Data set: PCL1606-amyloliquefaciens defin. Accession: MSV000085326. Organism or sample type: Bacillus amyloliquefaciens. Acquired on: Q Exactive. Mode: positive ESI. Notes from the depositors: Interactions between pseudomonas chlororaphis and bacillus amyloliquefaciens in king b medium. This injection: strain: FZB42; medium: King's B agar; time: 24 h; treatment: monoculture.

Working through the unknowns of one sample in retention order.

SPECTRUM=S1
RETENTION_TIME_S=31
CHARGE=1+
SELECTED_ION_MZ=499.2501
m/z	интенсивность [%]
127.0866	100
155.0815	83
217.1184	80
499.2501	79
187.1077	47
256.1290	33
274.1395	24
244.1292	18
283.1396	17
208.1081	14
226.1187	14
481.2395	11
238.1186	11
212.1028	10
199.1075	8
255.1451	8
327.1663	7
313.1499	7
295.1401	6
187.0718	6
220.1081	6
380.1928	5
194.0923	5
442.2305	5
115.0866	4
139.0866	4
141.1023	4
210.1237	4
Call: C21H35N6O8+; most likely C21H34N6O8 as [M+H]+. No structure assigned. Likely class: Polypeptides. A better scan would help confirm this.
Peaks:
- 499.2501 precursor
- 481.2395 C21H33N6O7+ (loss of H2O)
- 442.2305 C19H32N5O7+ (loss of C2H3NO)
- 380.1928 C17H26N5O5+
- 327.1663 C14H23N4O5+
- 313.1499 C13H21N4O5+
- 274.1395 C11H20N3O5+
- 256.1290 C11H18N3O4+
- 255.1451 C11H19N4O3+
- 244.1292 C10H18N3O4+
- 238.1186 C11H16N3O3+
- 226.1187 C10H16N3O3+
- 220.1081 C11H14N3O2+
- 217.1184 C9H17N2O4+
- 212.1028 C9H14N3O3+
- 208.1081 C10H14N3O2+
- 199.1075 C9H15N2O3+
- 194.0923 C9H12N3O2+
- 187.1077 C8H15N2O3+
- 155.0815 C7H11N2O2+
- 139.0866 C7H11N2O+
- 127.0866 C6H11N2O+
- 115.0866 C5H11N2O+

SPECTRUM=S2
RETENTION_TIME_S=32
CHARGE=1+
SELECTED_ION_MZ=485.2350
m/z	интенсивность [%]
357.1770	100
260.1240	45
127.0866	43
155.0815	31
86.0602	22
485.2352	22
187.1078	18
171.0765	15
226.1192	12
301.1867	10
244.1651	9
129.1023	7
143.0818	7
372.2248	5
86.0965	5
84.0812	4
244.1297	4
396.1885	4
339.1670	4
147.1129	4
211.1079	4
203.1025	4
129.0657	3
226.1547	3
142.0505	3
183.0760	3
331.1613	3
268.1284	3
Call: C20H33N6O8+; most likely C20H32N6O8 as [M+H]+. No structure assigned.
Peaks:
- 485.2352 precursor
- 396.1885 C17H26N5O6+ (loss of C3H7NO2)
- 372.2248 C16H30N5O5+
- 357.1770 C15H25N4O6+
- 301.1867 C13H25N4O4+
- 260.1240 C10H18N3O5+
- 244.1651 C11H22N3O3+
- 244.1297 C10H18N3O4+
- 226.1192 C10H16N3O3+
- 187.1078 C8H15N2O3+
- 171.0765 C7H11N2O3+
- 155.0815 C7H11N2O2+
- 143.0818 C6H11N2O2+
- 129.1023 C6H13N2O+
- 127.0866 C6H11N2O+
- 86.0965 C5H12N+
- 86.0602 C4H8NO+
- 84.0812 C5H10N+

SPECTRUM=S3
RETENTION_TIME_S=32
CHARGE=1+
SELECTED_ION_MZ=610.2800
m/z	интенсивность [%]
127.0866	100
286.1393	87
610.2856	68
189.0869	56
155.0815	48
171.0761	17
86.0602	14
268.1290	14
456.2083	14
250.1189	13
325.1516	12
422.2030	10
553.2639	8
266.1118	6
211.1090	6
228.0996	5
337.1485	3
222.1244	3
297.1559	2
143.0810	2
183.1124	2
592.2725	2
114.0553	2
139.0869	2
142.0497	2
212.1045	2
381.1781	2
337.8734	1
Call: Tentatively NCC(=O)N1CCCC1C(=O)N1CC(O)CC1C(=O)NCC(=O)N1CCCC1C(=O)N1CC(O)CC1C(=O)NCC(=O)O or a related isomer (C26H39N7O10, [M+H]+).
Structure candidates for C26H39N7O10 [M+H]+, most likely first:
- NCC(=O)N1CCCC1C(=O)N1CC(O)CC1C(=O)NCC(=O)N1CCCC1C(=O)N1CC(O)CC1C(=O)NCC(=O)O (62%)
- not listed (38%)
Peaks:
- 610.2856 precursor
- 456.2083 C19H30N5O8+
- 325.1516 C14H21N4O5+
- 286.1393 C12H20N3O5+
- 268.1290 C12H18N3O4+
- 250.1189 C12H16N3O3+
- 228.0996 C10H10N7+
- 189.0869 C7H13N2O4+
- 171.0761 C7H11N2O3+
- 155.0815 C7H11N2O2+
- 127.0866 C6H11N2O+
- 86.0602 C4H8NO+

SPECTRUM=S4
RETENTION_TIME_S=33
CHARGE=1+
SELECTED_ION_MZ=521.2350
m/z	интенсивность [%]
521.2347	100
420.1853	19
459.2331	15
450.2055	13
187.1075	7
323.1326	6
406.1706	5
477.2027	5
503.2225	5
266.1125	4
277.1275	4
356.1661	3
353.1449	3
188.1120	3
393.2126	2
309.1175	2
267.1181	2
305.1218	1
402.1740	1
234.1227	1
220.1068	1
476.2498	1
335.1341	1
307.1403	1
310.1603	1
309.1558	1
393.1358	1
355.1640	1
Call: Tentative composition C21H34N6NaO8+. A better scan would help confirm this.
Peaks:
- 521.2347 precursor
- 503.2225 C21H32N6NaO7+ (loss of H2O)
- 459.2331 C20H32N6NaO5+ (loss of CH2O3)
- 420.1853 C17H27N5NaO6+
- 402.1740 C17H25N5NaO5+
- 353.1449 C15H21N4O6+
- 323.1326 C12H20N4NaO5+
- 309.1175 C11H18N4NaO5+
- 307.1403 C14H19N4O4+
- 187.1075 C8H15N2O3+

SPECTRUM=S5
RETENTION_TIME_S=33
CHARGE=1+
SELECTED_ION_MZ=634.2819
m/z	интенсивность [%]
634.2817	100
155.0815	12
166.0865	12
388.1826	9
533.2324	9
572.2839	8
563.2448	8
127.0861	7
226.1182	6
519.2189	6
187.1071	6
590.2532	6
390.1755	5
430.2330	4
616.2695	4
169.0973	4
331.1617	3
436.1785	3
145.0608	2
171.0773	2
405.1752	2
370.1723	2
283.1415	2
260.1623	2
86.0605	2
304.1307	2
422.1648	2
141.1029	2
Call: C26H41N7NaO10+; most likely C26H41N7O10 as [M+Na]+. No structure assigned. Another ion of the same compound would help confirm this.
Peaks:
- 634.2817 precursor
- 616.2695 C26H39N7NaO9+ (loss of H2O)
- 590.2532 C24H37N7NaO9+ (loss of C2H4O)
- 533.2324 C22H34N6NaO8+
- 388.1826 C15H26N5O7+
- 283.1415 C15H20N2NaO2+
- 226.1182 C10H16N3O3+
- 187.1071 C8H15N2O3+
- 169.0973 C8H13N2O2+
- 166.0865 C9H12NO2+
- 155.0815 C7H11N2O2+
- 145.0608 C5H9N2O3+
- 141.1029 C7H13N2O+
- 127.0861 C6H11N2O+
- 86.0605 C4H8NO+

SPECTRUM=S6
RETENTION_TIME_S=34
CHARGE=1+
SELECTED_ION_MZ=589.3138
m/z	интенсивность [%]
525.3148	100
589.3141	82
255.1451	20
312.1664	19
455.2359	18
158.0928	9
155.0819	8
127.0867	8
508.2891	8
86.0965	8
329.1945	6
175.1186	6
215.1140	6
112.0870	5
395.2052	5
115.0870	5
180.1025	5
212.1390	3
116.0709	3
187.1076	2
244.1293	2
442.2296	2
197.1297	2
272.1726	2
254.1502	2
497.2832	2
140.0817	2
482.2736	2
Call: Tentative composition C24H45N8O7S+.
Peaks:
- 589.3141 precursor
- 525.3148 C23H41N8O6+ (loss of CH4OS)
- 455.2359 C18H31N8O6+
- 312.1664 C13H22N5O4+
- 255.1451 C11H19N4O3+
- 215.1140 C8H15N4O3+
- 175.1186 C6H15N4O2+
- 158.0928 C6H12N3O2+
- 155.0819 C7H11N2O2+
- 127.0867 C6H11N2O+
- 115.0870 C5H11N2O+
- 112.0870 C5H10N3+
- 86.0965 C5H12N+

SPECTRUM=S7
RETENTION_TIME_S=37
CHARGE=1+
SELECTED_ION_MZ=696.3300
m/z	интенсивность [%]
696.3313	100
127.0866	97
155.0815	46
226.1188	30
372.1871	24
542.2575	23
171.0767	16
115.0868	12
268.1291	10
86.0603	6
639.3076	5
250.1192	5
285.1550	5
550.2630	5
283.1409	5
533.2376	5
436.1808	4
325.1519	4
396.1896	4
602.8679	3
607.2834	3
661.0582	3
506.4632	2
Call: C29H46N9O11+; most likely C29H45N9O11 as [M+H]+. No structure assigned.
Structure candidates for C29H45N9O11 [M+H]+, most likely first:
- CC(NC(=O)CNC(=O)C(CCC(N)=O)NC(=O)C1CCCN1C(=O)CNC(=O)C1CC(O)CN1C(=O)C1CCCN1C(=O)CN)C(=O)O (in silico) (21%)
- not listed (79%)
Peaks:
- 696.3313 precursor
- 639.3076 C27H43N8O10+ (loss of C2H3NO)
- 268.1291 C12H18N3O4+
- 250.1192 C12H16N3O3+
- 226.1188 C10H16N3O3+
- 171.0767 C7H11N2O3+
- 155.0815 C7H11N2O2+
- 127.0866 C6H11N2O+
- 115.0868 C5H11N2O+
- 86.0603 C4H8NO+

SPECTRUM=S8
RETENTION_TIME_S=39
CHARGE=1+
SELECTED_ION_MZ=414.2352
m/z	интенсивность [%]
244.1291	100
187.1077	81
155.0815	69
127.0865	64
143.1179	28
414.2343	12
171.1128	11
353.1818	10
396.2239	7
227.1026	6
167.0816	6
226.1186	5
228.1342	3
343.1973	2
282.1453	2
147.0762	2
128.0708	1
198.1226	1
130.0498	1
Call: Likely CC(N)C(=O)NC(C(=O)NCC(=O)N1CCCC1C(=O)NC(C)C(=O)O)C(C)C or a close isomer (C18H31N5O6, [M+H]+). Likely class: Polypeptides.
Structure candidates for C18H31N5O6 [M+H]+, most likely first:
- CC(N)C(=O)NC(C(=O)NCC(=O)N1CCCC1C(=O)NC(C)C(=O)O)C(C)C (73%)
- not listed (27%)
Peaks:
- 414.2343 precursor
- 396.2239 C18H30N5O5+ (loss of H2O)
- 353.1818 C16H25N4O5+ (loss of C2H7NO)
- 244.1291 C10H18N3O4+
- 227.1026 C10H15N2O4+
- 226.1186 C10H16N3O3+
- 187.1077 C8H15N2O3+
- 171.1128 C8H15N2O2+
- 167.0816 C8H11N2O2+
- 155.0815 C7H11N2O2+
- 143.1179 C7H15N2O+
- 127.0865 C6H11N2O+

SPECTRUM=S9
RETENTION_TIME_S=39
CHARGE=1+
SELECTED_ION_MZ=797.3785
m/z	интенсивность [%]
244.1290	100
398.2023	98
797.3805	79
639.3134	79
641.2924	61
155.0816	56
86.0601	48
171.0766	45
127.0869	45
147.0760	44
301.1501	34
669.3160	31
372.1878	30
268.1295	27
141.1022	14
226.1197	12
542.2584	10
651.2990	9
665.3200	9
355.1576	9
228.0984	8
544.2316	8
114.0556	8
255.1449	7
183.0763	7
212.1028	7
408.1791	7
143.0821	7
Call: C33H53N10O13+; most likely C33H52N10O13 as [M+H]+. No structure assigned.
Peaks:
- 797.3805 precursor
- 669.3160 C23H45N10O13+
- 665.3200 C24H45N10O12+
- 244.1290 C10H18N3O4+
- 212.1028 C9H14N3O3+
- 183.0763 C8H11N2O3+
- 171.0766 C7H11N2O3+
- 155.0816 C7H11N2O2+
- 147.0760 C5H11N2O3+
- 143.0821 C6H11N2O2+
- 141.1022 C7H13N2O+
- 127.0869 C6H11N2O+
- 114.0556 C5H8NO2+
- 86.0601 C4H8NO+

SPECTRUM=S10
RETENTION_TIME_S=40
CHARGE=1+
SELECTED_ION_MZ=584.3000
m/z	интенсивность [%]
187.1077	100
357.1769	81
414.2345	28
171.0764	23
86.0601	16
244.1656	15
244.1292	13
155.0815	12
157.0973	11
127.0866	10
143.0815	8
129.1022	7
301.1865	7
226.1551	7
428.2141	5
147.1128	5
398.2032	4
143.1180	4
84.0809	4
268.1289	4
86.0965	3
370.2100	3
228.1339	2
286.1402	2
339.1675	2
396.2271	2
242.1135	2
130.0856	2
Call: By mass alone: 171.0764 C7H11N2O3+, 157.0973 C7H13N2O2+, 155.0815 C7H11N2O2+, 147.1128 C6H15N2O2+, 143.0815 C6H11N2O2+, 129.1022 C6H13N2O+, 127.0866 C6H11N2O+, 86.0601 C4H8NO+. No formula scored well. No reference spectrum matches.

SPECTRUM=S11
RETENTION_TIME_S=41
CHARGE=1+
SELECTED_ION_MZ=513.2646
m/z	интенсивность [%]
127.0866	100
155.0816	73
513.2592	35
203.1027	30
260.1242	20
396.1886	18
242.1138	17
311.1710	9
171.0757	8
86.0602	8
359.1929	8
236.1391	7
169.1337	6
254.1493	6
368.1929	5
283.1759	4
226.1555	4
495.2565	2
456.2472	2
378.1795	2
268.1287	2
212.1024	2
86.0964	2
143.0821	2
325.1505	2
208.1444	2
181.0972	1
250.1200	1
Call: Likely CC(C)C(NC(=O)C1CCCN1C(=O)CN)C(=O)NCC(=O)N1CCCC1C(=O)NC(CO)C(=O)O or a close isomer (C22H36N6O8, [M+H]+).
Structure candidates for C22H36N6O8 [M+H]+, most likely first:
- CC(C)C(NC(=O)C1CCCN1C(=O)CN)C(=O)NCC(=O)N1CCCC1C(=O)NC(CO)C(=O)O (71%)
- not listed (29%)
Peaks:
- 396.1886 C17H26N5O6+
- 368.1929 C16H26N5O5+
- 359.1929 C15H27N4O6+
- 260.1242 C10H18N3O5+
- 254.1493 C12H20N3O3+
- 242.1138 C10H16N3O4+
- 236.1391 C12H18N3O2+
- 226.1555 C11H20N3O2+
- 203.1027 C8H15N2O4+
- 171.0757 C7H11N2O3+
- 169.1337 C9H17N2O+
- 155.0816 C7H11N2O2+
- 127.0866 C6H11N2O+
- 86.0602 C4H8NO+

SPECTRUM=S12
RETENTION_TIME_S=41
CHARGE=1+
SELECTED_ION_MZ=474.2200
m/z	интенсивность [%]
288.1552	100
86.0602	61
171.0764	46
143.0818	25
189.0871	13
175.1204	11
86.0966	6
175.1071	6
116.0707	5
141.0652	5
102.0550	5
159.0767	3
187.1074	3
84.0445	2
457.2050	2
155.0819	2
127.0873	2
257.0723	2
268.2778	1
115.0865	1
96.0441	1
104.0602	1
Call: C19H32N5O9+; most likely C19H31N5O9 as [M+H]+. No structure assigned. A better scan would help confirm this.
Structure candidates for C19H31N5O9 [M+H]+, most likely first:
- CC(C)C(NC(=O)CNC(=O)C1CC(O)CN1C(=O)C(CCC(=O)O)NC(=O)CN)C(=O)O (in silico) (15%)
- not listed (85%)
Peaks:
- 288.1552 C12H22N3O5+
- 189.0871 C7H13N2O4+
- 175.1071 C7H15N2O3+
- 171.0764 C7H11N2O3+
- 143.0818 C6H11N2O2+
- 141.0652 C6H9N2O2+
- 116.0707 C5H10NO2+
- 102.0550 C4H8NO2+
- 86.0966 C5H12N+
- 86.0602 C4H8NO+

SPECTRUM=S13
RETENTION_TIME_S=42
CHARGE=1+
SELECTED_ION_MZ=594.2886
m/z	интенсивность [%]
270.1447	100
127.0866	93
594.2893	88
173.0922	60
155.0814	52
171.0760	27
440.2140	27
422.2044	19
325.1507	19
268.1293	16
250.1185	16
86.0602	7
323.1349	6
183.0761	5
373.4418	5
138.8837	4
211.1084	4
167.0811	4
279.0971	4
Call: Tentatively NCC(=O)N1CCCC1C(=O)N1CC(O)CC1C(=O)NCC(=O)N1CCCC1C(=O)N1CC(O)CC1C(=O)NCC=O or a related isomer (C26H39N7O9, [M+H]+).
Peaks:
- 594.2893 precursor
- 440.2140 C19H30N5O7+
- 422.2044 C19H28N5O6+
- 270.1447 C12H20N3O4+
- 268.1293 C12H18N3O4+
- 250.1185 C12H16N3O3+
- 211.1084 C10H15N2O3+
- 183.0761 C8H11N2O3+
- 173.0922 C7H13N2O3+
- 171.0760 C7H11N2O3+
- 155.0814 C7H11N2O2+
- 127.0866 C6H11N2O+
- 86.0602 C4H8NO+

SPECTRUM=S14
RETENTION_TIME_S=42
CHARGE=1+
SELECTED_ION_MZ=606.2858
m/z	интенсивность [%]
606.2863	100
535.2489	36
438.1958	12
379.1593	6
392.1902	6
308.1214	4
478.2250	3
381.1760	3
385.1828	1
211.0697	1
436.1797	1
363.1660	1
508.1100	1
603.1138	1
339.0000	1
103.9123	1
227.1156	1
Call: Tentative composition C25H41N7NaO9+.
Peaks:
- 606.2863 precursor
- 379.1593 C15H24N4NaO6+

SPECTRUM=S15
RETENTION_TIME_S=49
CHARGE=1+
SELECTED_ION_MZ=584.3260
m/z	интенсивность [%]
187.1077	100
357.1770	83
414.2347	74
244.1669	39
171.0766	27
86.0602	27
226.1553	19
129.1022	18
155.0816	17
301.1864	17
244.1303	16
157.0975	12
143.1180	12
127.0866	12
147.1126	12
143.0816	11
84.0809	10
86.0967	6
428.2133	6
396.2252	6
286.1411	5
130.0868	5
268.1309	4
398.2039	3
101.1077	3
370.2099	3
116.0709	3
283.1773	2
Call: By mass alone: 171.0766 C7H11N2O3+, 157.0975 C7H13N2O2+, 155.0816 C7H11N2O2+, 147.1126 C6H15N2O2+, 143.1180 C7H15N2O+, 143.0816 C6H11N2O2+, 129.1022 C6H13N2O+, 127.0866 C6H11N2O+, 86.0967 C5H12N+, 86.0602 C4H8NO+, 84.0809 C5H10N+. No formula scored well. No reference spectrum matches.

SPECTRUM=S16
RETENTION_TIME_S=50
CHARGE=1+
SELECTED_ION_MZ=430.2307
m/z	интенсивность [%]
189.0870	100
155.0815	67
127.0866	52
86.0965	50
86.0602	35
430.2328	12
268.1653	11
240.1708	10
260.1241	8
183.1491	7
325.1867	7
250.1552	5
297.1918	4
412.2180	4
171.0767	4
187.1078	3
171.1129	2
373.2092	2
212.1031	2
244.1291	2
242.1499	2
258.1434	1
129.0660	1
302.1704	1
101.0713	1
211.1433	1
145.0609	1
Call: C18H32N5O7+; most likely C18H31N5O7 as [M+H]+. No structure assigned. Likely class: Polypeptides.
Structure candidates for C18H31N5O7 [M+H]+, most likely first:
- CC(C)CC(NC(=O)C1CCCN1C(=O)CN)C(=O)NCC(=O)NC(CO)C(=O)O (7%)
- CCC(C)C(NC(=O)C1CCCN1C(=O)CN)C(=O)NCC(=O)NC(CO)C(=O)O (4%)
- not listed (89%)
Peaks:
- 430.2328 precursor
- 412.2180 C18H30N5O6+ (loss of H2O)
- 325.1867 C15H25N4O4+
- 268.1653 C13H22N3O3+
- 260.1241 C10H18N3O5+
- 250.1552 C13H20N3O2+
- 240.1708 C12H22N3O2+
- 189.0870 C7H13N2O4+
- 183.1491 C10H19N2O+
- 155.0815 C7H11N2O2+
- 127.0866 C6H11N2O+
- 86.0965 C5H12N+
- 86.0602 C4H8NO+

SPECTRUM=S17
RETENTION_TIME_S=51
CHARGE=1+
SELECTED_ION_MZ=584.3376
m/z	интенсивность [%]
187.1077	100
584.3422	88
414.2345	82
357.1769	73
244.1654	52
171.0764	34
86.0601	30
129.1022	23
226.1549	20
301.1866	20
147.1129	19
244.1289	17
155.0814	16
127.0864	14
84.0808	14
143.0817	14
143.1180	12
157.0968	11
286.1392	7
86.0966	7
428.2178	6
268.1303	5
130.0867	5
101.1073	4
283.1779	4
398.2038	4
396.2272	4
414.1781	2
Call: By mass alone: 171.0764 C7H11N2O3+, 155.0814 C7H11N2O2+, 147.1129 C6H15N2O2+, 143.1180 C7H15N2O+, 143.0817 C6H11N2O2+, 129.1022 C6H13N2O+, 127.0864 C6H11N2O+, 86.0966 C5H12N+, 86.0601 C4H8NO+, 84.0808 C5H10N+. Ranked ion formulas (unconfirmed): C29H50N3O7S+ 0.09. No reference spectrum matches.

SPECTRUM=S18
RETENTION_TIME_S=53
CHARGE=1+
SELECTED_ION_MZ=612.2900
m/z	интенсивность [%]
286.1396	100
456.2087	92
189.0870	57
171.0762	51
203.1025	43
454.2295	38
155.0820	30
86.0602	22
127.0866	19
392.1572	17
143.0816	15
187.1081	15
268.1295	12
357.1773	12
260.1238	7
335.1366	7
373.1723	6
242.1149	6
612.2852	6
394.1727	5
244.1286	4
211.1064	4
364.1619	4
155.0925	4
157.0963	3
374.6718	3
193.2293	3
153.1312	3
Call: By mass alone: 171.0762 C7H11N2O3+, 155.0820 C7H11N2O2+, 143.0816 C6H11N2O2+, 127.0866 C6H11N2O+, 86.0602 C4H8NO+. No formula scored well. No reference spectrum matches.

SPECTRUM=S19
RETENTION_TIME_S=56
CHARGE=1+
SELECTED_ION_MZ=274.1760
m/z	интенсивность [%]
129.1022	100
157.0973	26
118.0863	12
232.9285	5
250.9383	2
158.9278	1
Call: Tentatively Gly-Val-Val, CC(C)C(NC(=O)C(NC(=O)CN)C(C)C)C(=O)O or a related isomer (C12H23N3O4, [M+H]+).
Structure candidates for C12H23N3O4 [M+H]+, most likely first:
- Gly-Val-Val, CC(C)C(NC(=O)C(NC(=O)CN)C(C)C)C(=O)O (63%)
- not listed (37%)
Peaks:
- 157.0973 C7H13N2O2+
- 129.1022 C6H13N2O+
- 118.0863 C5H12NO2+
